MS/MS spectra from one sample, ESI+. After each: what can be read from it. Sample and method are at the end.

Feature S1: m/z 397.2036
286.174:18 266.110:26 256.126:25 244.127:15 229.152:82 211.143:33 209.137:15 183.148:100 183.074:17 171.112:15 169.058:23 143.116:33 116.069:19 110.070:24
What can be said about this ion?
C18H29N4O6+; most likely C18H28N4O6 as [M+H]+. No structure assigned. A better scan would help confirm this. Confidence 0.78. It comes off at 3.1 min.
Fragment ions: m/z 110.070 C5H8N3+ | m/z 143.116 C7H15N2O+ | m/z 171.112 C8H15N2O2+ | m/z 183.148 C10H19N2O+ | m/z 229.152 C11H21N2O3+ | m/z 244.127 C10H18N3O4+ | m/z 286.174 C13H24N3O4+

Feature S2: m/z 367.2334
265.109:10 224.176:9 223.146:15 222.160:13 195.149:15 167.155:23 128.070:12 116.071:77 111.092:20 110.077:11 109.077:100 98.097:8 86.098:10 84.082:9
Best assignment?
Low-mass fragments fit 116.071 C5H10NO2+, 109.077 C6H9N2+, 98.097 C6H12N+, 86.098 C5H12N+, 84.082 C5H10N+. Candidate ion formulas, none certain: C18H31N4O4+ 0.17. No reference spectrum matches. It comes off at 4.2 min.

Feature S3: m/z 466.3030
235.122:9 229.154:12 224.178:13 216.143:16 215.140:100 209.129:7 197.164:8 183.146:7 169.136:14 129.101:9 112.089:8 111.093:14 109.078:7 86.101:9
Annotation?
Low-mass fragments fit 111.093 C6H11N2+, 109.078 C6H9N2+. No confident formula. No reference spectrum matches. It comes off at 4.5 min.

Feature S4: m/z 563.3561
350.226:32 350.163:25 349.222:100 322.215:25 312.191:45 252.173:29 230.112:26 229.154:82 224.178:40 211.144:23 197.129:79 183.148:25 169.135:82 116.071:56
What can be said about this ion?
Low-mass fragments fit 116.071 C5H10NO2+. No confident formula. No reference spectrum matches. It comes off at 4.6 min.

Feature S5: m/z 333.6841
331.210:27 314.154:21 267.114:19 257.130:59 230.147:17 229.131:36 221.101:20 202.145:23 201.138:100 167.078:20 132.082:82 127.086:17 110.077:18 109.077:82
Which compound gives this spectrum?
Low-mass fragments fit 109.077 C6H9N2+. No confident formula. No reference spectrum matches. It comes off at 4.7 min.

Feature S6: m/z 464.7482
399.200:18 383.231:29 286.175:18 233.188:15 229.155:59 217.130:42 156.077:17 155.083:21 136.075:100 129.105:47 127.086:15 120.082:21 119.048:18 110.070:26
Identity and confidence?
No confident formula. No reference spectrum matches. It comes off at 4.8 min.

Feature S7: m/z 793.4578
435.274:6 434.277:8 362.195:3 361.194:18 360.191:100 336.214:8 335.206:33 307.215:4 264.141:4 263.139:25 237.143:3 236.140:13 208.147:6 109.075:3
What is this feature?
Best ion formula, uncertain: C41H61N8O8+. Confidence 0.60. It comes off at 5.0 min.
Fragment ions: m/z 236.140 C12H18N3O2+

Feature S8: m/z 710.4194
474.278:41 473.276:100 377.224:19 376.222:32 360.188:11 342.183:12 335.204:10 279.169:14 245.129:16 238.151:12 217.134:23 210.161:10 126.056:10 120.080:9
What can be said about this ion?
No confident formula. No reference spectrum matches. It comes off at 5.2 min.

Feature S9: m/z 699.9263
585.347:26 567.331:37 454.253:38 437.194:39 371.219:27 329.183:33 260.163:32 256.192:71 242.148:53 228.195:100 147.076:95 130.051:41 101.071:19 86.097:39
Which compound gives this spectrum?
Low-mass fragments fit 101.071 C4H9N2O+, 86.097 C5H12N+. Often a marker: 86.097 (leucine or isoleucine immonium); isomers are possible. No confident formula. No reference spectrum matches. It comes off at 6.0 min.

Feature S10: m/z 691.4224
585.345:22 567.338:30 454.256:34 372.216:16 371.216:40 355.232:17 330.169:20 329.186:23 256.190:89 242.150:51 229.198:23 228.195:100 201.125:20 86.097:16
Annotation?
Low-mass fragments fit 86.097 C5H12N+. Often a marker: 86.097 (leucine or isoleucine immonium); isomers are possible. No confident formula. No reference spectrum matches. It comes off at 6.1 min.

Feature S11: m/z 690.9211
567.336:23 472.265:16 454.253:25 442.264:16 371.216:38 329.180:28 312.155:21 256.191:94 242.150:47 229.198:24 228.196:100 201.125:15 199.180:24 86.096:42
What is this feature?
Low-mass fragments fit 86.096 C5H12N+. Often a marker: 86.096 (leucine or isoleucine immonium); isomers are possible. No confident formula. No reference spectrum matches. It comes off at 6.1 min.

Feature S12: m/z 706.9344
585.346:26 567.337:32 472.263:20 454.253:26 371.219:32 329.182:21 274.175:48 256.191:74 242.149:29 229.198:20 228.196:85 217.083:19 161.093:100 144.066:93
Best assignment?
No confident formula. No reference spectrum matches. It comes off at 6.2 min.

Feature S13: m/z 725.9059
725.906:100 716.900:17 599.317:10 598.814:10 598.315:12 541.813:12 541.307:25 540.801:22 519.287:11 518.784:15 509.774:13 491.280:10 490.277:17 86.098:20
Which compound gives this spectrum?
Low-mass fragments fit 86.098 C5H12N+. Often a marker: 86.098 (leucine or isoleucine immonium); isomers are possible. No confident formula. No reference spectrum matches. It comes off at 6.2 min.

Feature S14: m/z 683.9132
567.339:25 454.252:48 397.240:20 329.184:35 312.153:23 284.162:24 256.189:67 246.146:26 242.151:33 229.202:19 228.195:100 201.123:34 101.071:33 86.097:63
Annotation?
Low-mass fragments fit 101.071 C4H9N2O+, 86.097 C5H12N+. Often a marker: 86.097 (leucine or isoleucine immonium); isomers are possible. No confident formula. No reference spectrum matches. It comes off at 6.9 min.

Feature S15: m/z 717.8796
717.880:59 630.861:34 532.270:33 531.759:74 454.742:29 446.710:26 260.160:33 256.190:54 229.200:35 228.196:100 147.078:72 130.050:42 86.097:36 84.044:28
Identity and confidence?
Low-mass fragments fit 86.097 C5H12N+. Often a marker: 86.097 (leucine or isoleucine immonium); isomers are possible. No confident formula. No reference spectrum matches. It comes off at 7.0 min.

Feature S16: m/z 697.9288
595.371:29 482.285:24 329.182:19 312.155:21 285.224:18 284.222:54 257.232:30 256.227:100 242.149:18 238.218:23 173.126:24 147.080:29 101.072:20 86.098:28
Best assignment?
Low-mass fragments fit 101.072 C4H9N2O+, 86.098 C5H12N+. Often a marker: 86.098 (leucine or isoleucine immonium); isomers are possible. No confident formula. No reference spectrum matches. It comes off at 7.3 min.

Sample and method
Source given for the study: environmental samples
Acquired on: maXis
Preparation in this study: C18 reversed-phase UHPLC on a Bruker maXis Impact, positive polarity LC-MS/MS.
Setting: cave
Material: bacterial isolate
Data set: Cave Bacteria Metabolic Profiling
MassIVE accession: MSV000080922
